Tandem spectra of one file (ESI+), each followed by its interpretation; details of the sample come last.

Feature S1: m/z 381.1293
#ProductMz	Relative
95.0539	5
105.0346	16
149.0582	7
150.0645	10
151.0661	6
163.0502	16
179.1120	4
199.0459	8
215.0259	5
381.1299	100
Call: Ion formula probably C20H22NaO6+. A better scan would help confirm this. Retention 6.4 min.

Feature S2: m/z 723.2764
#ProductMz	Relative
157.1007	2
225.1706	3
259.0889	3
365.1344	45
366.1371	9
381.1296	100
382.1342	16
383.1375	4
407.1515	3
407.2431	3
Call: Ion formula probably C40H44NaO11+. A better scan would help confirm this. Retention 6.2 min.
Assigned peaks: 381.1296 C20H22NaO6+; 365.1344 C20H22NaO5+

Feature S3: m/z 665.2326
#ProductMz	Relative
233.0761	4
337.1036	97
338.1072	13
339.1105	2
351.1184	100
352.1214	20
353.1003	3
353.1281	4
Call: Tentative formulas, best first: C34H37N2O12+ (92% of fragment height). Retention 6.7 min.

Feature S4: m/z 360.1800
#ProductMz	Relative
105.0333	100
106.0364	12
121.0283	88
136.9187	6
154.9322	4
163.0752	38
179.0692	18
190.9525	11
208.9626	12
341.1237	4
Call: [M+NH4]+ of C20H22O5; a weak lead is Di(propylene glycol) dibenzoate, CC(COCC(C)OC(=O)c1ccccc1)OC(=O)c1ccccc1 or something close to it. Retention 6.2 min.
Chance of each structure for C20H22O5 [M+NH4]+: Di(propylene glycol) dibenzoate, CC(COCC(C)OC(=O)c1ccccc1)OC(=O)c1ccccc1: 0.18; 2-(2-benzoyloxypropoxy)propyl benzoate, CC(COC(=O)c1ccccc1)OCC(C)OC(=O)c1ccccc1: 0.16; 3-(3-benzoyloxypropoxy)propyl benzoate, O=C(OCCCOCCCOC(=O)c1ccccc1)c1ccccc1: 0.04; other: 0.62
Assigned peaks: 179.0692 C10H11O3+; 163.0752 C10H11O2+; 121.0283 C7H5O2+; 105.0333 C7H5O+

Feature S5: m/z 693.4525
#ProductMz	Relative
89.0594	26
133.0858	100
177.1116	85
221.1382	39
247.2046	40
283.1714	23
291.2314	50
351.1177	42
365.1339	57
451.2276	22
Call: Fragments with one fitting formula: 133.0858 C6H13O3+, 89.0594 C4H9O2+. Often a marker: 133.0858 (polyethylene glycol unit), 89.0594 (polyethylene glycol unit); isomers are possible. Retention 6.8 min.

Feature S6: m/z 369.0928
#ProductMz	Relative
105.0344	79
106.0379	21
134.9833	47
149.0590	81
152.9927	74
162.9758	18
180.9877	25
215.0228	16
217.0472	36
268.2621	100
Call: Ion formula probably C18H18NaO7+. A better scan would help confirm this. Much of the strong signal is not assigned to this ion. Retention 6.1 min.

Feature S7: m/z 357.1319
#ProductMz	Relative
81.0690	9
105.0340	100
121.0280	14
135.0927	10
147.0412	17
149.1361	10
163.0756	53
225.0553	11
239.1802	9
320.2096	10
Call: Likely formula C20H20O6 ([M+H]+, ion C20H21O6+). Retention 6.0 min.
Assigned peaks: 163.0756 C10H11O2+; 121.0280 C7H5O2+; 105.0340 C7H5O+; 81.0690 C6H9+

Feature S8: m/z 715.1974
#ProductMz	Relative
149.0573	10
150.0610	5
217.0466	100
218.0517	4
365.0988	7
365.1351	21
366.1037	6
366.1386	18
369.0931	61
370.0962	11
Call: Ion formula probably C36H36NaO14+. A better scan would help confirm this. Retention 6.1 min.
Assigned peaks: 369.0931 C18H18NaO7+; 365.1351 C20H22NaO5+; 365.0988 C19H18NaO6+; 217.0466 C10H10NaO4+; 149.0573 C7H10NaO2+

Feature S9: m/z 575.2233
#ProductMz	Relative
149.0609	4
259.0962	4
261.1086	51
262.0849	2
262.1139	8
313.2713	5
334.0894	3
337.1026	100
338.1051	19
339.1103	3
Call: Ion formula probably C31H36NaO9+. Retention 6.5 min.
Assigned peaks: 337.1026 C18H18NaO5+; 261.1086 C13H18NaO4+

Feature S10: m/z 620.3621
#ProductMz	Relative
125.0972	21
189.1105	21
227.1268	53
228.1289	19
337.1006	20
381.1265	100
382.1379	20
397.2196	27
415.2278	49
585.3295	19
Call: Ion formula probably C30H54NO12+. Retention 6.2 min.
Assigned peaks: 397.2196 C21H33O7+; 381.1265 C14H23NO11+•; 227.1268 C12H19O4+

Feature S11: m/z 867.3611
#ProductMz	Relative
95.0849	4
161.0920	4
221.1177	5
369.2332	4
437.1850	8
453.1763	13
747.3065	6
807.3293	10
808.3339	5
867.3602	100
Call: Fragments with one fitting formula: 95.0849 C7H11+. Retention 6.1 min.

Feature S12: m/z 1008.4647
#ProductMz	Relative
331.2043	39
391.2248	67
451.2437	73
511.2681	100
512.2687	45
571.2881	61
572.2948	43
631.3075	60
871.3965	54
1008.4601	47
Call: Ion formula probably C46H74NO23+. This ion alone may not settle the call. Retention 6.2 min.
Assigned peaks: 1008.4601 precursor; 631.3075 C34H47O11+; 572.2948 C32H44O9+•; 571.2881 C32H43O9+; 511.2681 C30H39O7+; 391.2248 C26H31O3+; 331.2043 C24H27O+

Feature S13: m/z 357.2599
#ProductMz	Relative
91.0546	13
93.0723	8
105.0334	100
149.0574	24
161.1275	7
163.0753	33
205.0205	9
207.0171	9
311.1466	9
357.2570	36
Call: Fragments with one fitting formula: 91.0546 C7H7+. Retention 6.7 min.

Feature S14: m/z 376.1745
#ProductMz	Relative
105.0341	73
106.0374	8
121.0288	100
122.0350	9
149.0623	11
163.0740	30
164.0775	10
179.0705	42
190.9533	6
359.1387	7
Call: The ion is C20H26NO6+. A better scan would help confirm this. Retention 6.2 min.
Assigned peaks: 179.0705 C10H11O3+; 163.0740 C10H11O2+; 121.0288 C7H5O2+; 105.0341 C7H5O+

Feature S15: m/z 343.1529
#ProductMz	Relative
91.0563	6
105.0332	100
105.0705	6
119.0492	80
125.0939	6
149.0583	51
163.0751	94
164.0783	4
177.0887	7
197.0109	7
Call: [M+H]+ of C20H22O5; probably Di(propylene glycol) dibenzoate, CC(COCC(C)OC(=O)c1ccccc1)OC(=O)c1ccccc1 or a near isomer. Retention 6.7 min.
Chance of each structure for C20H22O5 [M+H]+: Di(propylene glycol) dibenzoate, CC(COCC(C)OC(=O)c1ccccc1)OC(=O)c1ccccc1: 0.45; 2-(2-benzoyloxypropoxy)propyl benzoate, CC(COC(=O)c1ccccc1)OCC(C)OC(=O)c1ccccc1: 0.10; 3-(3-benzoyloxypropoxy)propyl benzoate, O=C(OCCCOCCCOC(=O)c1ccccc1)c1ccccc1: 0.08; 2-(1-benzoyloxypropan-2-yloxy)propyl benzoate, CC(COC(=O)c1ccccc1)OC(C)COC(=O)c1ccccc1: 0.03; other: 0.34
Assigned peaks: 163.0751 C10H11O2+; 149.0583 C9H9O2+; 119.0492 C8H7O+; 105.0705 C8H9+; 105.0332 C7H5O+

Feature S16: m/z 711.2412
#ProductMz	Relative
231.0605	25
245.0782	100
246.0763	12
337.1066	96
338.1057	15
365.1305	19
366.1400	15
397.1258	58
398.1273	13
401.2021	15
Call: Ion formula probably C38H40NaO12+. A better scan would help confirm this. Retention 6.7 min.
Assigned peaks: 366.1400 C29H18+•; 337.1066 C20H17O5+; 245.0782 C12H14NaO4+

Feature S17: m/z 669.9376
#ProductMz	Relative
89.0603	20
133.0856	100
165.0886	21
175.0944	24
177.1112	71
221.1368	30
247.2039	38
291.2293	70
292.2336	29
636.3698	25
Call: Fragments with one fitting formula: 133.0856 C6H13O3+. Often a marker: 133.0856 (polyethylene glycol unit); isomers are possible. Retention 7.0 min.

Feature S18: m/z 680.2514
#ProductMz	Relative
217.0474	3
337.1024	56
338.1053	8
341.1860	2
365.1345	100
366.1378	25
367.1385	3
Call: Tentative formulas, best first: C30H43NNaO15+ (95% of fragment height). Retention 6.1 min.

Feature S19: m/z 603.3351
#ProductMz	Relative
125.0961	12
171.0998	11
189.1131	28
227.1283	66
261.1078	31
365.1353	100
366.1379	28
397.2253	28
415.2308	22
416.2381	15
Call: Ion formula probably C30H51O12+. A better scan would help confirm this. Retention 6.2 min.

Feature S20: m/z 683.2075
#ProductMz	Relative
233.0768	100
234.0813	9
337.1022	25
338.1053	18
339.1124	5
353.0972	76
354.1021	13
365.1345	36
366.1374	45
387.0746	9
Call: Ion formula probably C36H36NaO12+. This ion alone may not settle the call. Retention 6.6 min.
Assigned peaks: 365.1345 C20H22NaO5+; 353.0972 C18H18NaO6+; 337.1022 C18H18NaO5+; 233.0768 C11H14NaO4+

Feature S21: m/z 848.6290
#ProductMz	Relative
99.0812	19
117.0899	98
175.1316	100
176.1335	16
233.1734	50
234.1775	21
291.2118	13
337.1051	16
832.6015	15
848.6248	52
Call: [M+NH4]+ of C42H86O15, probably CC(O)COC(C)COC(C)COC(C)COC(C)COC(C)COC(C)COC(C)COC(C)COC(C)COC(C)COC(C)COC(C)COC(C)CO. Retention 6.7 min.
Chance of each structure for C42H86O15 [M+NH4]+: CC(O)COC(C)COC(C)COC(C)COC(C)COC(C)COC(C)COC(C)COC(C)COC(C)COC(C)COC(C)COC(C)COC(C)CO: 0.71; other: 0.29
Assigned peaks: 848.6248 precursor; 233.1734 C12H25O4+; 175.1316 C9H19O3+; 117.0899 C6H13O2+

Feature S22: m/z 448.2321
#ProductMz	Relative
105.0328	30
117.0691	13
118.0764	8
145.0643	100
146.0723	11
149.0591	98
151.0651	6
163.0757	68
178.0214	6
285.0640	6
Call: Ion formula probably C24H34NO7+. This ion alone may not settle the call. Retention 6.3 min.
Assigned peaks: 163.0757 C10H11O2+; 149.0591 C9H9O2+; 146.0723 C10H10O+•; 145.0643 C10H9O+; 117.0691 C9H9+; 105.0328 C7H5O+

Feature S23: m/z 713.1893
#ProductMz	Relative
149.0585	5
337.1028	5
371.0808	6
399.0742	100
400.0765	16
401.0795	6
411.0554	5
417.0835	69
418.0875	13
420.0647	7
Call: Tentative formulas, best first: C23H41N2O21S+ (97% of fragment height). Retention 6.4 min.

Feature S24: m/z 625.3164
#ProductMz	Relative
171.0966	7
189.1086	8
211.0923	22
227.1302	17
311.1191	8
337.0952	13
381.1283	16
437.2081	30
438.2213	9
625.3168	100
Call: Ion formula probably C30H50NaO12+. A better scan would help confirm this. Retention 6.2 min.

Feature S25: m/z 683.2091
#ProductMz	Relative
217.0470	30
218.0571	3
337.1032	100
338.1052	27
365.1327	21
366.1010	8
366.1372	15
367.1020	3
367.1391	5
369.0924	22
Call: Tentative formulas, best first: C24H40N2NaO19+ (100% of fragment height). Retention 6.1 min.

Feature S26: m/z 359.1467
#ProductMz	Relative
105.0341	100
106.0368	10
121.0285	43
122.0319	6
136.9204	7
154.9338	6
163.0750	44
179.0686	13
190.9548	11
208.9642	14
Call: Likely formula C20H22O6 ([M+H]+, ion C20H23O6+). A better scan would help confirm this. Retention 6.2 min.
Assigned peaks: 163.0750 C10H11O2+; 121.0285 C7H5O2+; 105.0341 C7H5O+

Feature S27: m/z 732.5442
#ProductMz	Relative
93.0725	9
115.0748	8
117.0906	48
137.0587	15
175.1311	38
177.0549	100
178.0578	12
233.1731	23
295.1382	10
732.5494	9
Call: Ion formula probably C36H78NO13+. Retention 6.1 min.
Chance of each structure for C36H74O13 [M+NH4]+: PPG (12), CC(O)COC(C)COC(C)COC(C)COC(C)COC(C)COC(C)COC(C)COC(C)COC(C)COC(C)COC(C)CO: 0.43; OCCCOCCCOCCCOCCCOCCCOCCCOCCCOCCCOCCCOCCCOCCCOCCCO: 0.04; other: 0.53
Assigned peaks: 732.5494 precursor; 295.1382 C12H23O8+; 233.1731 C12H25O4+; 177.0549 C10H9O3+; 137.0587 C8H9O2+; 117.0906 C6H13O2+; 115.0748 C6H11O2+

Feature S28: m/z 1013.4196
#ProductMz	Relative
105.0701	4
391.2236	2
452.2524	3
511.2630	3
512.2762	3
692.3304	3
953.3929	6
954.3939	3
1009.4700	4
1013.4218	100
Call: Ion formula probably C46H70NaO23+. A better scan would help confirm this. Retention 6.2 min.
Assigned peaks: 1013.4218 precursor; 953.3929 C44H66NaO21+; 512.2762 C30H40O7+•; 105.0701 C8H9+

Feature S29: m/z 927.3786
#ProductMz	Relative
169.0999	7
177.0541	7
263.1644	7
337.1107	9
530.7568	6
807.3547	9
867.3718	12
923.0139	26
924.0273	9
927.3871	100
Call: Fragments with one fitting formula: 169.0999 C13H13+. Retention 6.0 min.

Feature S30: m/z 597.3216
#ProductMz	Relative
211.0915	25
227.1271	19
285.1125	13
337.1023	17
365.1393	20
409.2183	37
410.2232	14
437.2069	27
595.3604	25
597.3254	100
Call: The ion is C29H50NaO11+. A better scan would help confirm this. Retention 6.0 min.

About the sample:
Sample origin: Homo sapiens
Mass spectrometer: maXis
Study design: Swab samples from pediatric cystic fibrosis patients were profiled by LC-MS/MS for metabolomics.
Method: maXis LC-MS/MS
Clinical group: pediatric cystic fibrosis
Data set: Pediatric CF samples
Repository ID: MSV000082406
